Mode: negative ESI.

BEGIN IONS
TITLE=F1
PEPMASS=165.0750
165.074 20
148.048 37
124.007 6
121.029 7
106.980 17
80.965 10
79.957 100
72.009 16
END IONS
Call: Mass differences fit NH3 to 148.048. No formula scored well. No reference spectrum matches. The spectrum may be mixed. RT = 389 s Energy setting: 35.

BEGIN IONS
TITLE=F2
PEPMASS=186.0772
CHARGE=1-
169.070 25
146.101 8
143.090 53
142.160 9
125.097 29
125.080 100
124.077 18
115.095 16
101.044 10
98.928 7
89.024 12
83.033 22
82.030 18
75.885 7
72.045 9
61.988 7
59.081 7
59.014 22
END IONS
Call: Tentative composition C8H12NO4-. Much of the strong signal is not assigned to this ion. RT = 389 s Energy setting: 35.

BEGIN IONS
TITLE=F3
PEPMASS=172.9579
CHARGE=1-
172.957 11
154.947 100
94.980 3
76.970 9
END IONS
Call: Likely inorganic or metal-containing ion. RT = 389 s Energy setting: 35.

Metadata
Species: Homo sapiens
Mass spectrometer: Thermo Orbitrap Fusion Lumos Tribrid
Study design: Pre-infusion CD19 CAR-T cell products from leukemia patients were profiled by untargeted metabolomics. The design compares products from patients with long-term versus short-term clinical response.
Sample: material: pre-infusion CD19 CAR-T cells; method: HILIC negative mode; clinical group: leukemia; sample source: CAR-T cells; outcome: Long term responders
Project: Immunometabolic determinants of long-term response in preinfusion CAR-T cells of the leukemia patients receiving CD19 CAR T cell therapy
